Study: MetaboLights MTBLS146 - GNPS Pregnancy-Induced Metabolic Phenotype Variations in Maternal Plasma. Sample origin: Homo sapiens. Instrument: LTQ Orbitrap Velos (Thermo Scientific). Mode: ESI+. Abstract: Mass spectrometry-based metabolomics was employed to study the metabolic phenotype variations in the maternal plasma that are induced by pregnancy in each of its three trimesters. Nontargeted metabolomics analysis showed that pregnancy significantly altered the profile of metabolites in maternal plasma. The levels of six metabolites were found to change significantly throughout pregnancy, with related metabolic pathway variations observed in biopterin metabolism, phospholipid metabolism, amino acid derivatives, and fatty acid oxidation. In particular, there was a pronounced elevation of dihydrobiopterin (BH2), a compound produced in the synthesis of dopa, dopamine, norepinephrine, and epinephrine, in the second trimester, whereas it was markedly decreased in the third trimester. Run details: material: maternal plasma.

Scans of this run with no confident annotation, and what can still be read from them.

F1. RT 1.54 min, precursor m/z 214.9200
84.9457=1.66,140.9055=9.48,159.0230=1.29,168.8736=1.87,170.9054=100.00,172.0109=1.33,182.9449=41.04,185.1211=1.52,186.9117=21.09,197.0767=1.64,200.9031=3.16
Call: Likely inorganic or metal-containing ion. Estimated probability 0.80.

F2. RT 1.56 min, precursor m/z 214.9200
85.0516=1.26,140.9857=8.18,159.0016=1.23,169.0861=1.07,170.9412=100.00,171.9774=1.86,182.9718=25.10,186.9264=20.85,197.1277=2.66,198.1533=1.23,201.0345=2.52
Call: Likely inorganic or metal-containing ion. Estimated probability 0.80.

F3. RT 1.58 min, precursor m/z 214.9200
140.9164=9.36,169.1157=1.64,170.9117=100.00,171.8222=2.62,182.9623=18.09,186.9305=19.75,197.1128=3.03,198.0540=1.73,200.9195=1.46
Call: Likely inorganic or metal-containing ion. This scan alone may not settle the call. Estimated probability 0.78.

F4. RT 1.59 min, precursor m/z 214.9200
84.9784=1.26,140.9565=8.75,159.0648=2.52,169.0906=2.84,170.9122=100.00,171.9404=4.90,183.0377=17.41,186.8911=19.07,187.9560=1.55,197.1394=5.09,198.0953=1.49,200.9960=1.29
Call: Likely inorganic or metal-containing ion. Estimated probability 0.65.

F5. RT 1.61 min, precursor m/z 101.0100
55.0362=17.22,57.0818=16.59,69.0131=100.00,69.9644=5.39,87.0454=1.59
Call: Likely inorganic or metal-containing ion. This scan alone may not settle the call. Estimated probability 0.78.

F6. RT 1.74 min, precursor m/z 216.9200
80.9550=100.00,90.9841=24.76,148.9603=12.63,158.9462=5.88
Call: Likely inorganic or metal-containing ion. Estimated probability 0.80.

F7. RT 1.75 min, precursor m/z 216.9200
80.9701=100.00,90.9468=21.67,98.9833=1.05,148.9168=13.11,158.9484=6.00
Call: Likely inorganic or metal-containing ion. This scan alone may not settle the call. Estimated probability 0.78.

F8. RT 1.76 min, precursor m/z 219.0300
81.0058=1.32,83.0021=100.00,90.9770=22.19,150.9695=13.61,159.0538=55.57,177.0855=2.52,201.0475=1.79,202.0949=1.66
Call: Likely inorganic or metal-containing ion. This scan alone may not settle the call. Estimated probability 0.78.

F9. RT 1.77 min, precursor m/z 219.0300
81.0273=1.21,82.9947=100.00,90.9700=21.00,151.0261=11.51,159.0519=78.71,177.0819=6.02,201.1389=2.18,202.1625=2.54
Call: Likely inorganic or metal-containing ion. This scan alone may not settle the call. Estimated probability 0.78.

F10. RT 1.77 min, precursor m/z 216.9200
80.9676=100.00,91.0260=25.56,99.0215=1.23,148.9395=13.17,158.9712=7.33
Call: Likely inorganic or metal-containing ion. This scan alone may not settle the call. Estimated probability 0.78.

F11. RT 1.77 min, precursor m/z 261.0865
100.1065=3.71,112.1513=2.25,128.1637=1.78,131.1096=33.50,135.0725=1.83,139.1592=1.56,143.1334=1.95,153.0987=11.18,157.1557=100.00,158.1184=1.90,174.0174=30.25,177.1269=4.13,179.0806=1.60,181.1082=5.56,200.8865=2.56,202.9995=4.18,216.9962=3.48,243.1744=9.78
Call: The ion is C8H18N2NaO4S+. This scan alone may not settle the call. Much of the strong signal is not assigned to this ion.

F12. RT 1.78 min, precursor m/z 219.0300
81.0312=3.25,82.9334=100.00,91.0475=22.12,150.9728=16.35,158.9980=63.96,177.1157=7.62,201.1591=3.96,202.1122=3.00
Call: Likely inorganic or metal-containing ion. This scan alone may not settle the call. Estimated probability 0.78.

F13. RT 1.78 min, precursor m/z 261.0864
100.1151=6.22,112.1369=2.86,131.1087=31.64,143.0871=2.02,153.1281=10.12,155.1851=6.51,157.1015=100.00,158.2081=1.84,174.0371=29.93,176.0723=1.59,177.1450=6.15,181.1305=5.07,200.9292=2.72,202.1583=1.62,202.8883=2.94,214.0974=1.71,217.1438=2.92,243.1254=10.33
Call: The ion is C8H18N2NaO4S+. This scan alone may not settle the call.

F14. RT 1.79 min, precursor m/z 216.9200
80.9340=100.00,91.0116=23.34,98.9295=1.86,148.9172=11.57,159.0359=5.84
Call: Likely inorganic or metal-containing ion. This scan alone may not settle the call. Estimated probability 0.78.

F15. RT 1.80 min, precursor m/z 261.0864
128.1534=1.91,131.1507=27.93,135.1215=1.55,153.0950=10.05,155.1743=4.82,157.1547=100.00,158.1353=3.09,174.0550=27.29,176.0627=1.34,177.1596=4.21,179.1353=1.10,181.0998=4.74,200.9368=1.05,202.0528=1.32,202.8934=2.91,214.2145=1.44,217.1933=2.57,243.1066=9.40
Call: The ion is C8H18N2NaO4S+. This scan alone may not settle the call. Much of the strong signal is not assigned to this ion.

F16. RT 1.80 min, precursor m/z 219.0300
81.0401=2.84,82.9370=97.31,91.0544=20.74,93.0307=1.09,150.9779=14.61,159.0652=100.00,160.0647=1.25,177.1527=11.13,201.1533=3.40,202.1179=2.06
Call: Likely inorganic or metal-containing ion. This scan alone may not settle the call. Estimated probability 0.78.

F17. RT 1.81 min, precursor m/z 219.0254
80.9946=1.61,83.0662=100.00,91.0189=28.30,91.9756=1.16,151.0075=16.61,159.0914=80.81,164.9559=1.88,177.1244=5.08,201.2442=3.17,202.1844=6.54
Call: Likely inorganic or metal-containing ion. This scan alone may not settle the call. Estimated probability 0.77.

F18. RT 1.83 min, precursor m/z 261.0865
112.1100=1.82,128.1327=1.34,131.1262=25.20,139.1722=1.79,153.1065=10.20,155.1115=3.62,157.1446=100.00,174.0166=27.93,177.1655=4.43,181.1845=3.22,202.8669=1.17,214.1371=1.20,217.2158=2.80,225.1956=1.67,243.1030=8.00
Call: The ion is C8H18N2NaO4S+. This scan alone may not settle the call. Much of the strong signal is not assigned to this ion.

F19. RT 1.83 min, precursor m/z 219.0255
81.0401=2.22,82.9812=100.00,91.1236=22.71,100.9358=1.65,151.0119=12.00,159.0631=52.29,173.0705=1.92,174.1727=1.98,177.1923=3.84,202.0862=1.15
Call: Likely inorganic or metal-containing ion. This scan alone may not settle the call. Estimated probability 0.78.

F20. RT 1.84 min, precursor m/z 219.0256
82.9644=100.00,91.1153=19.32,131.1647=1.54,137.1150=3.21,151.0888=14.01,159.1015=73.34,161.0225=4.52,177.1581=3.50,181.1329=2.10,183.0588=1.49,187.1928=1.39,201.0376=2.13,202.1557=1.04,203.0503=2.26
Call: Likely inorganic or metal-containing ion. This scan alone may not settle the call. Estimated probability 0.77.

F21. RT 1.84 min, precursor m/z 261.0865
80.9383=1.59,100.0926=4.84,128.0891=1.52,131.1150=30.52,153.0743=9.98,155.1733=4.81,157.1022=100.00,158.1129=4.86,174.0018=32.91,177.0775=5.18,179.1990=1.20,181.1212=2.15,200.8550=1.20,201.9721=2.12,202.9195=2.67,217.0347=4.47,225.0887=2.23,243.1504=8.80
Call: The ion is C8H18N2NaO4S+. This scan alone may not settle the call.

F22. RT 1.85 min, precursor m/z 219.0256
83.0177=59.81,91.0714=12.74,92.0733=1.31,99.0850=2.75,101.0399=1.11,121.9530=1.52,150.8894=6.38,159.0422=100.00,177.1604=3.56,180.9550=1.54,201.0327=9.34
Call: Likely inorganic or metal-containing ion. This scan alone may not settle the call. Estimated probability 0.77.

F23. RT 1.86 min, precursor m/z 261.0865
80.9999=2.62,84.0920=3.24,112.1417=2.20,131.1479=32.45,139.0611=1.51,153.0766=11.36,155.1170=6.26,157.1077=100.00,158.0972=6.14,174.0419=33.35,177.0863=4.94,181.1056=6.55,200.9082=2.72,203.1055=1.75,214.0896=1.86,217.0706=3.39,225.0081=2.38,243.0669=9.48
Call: The ion is C8H18N2NaO4S+. This scan alone may not settle the call.

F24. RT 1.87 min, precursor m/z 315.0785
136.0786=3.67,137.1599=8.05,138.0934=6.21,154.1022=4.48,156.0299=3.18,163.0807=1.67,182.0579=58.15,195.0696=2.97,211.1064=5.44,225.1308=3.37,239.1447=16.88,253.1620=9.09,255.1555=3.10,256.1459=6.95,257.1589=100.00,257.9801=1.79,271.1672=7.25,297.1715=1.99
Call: Ion formula probably C10H16N2NaO8+. This scan alone may not settle the call. Much of the strong signal is not assigned to this ion.

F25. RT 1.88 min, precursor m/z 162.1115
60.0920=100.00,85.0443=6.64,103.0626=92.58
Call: The ion is C7H16NO3+. This scan alone may not settle the call. Much of the strong signal is not assigned to this ion.
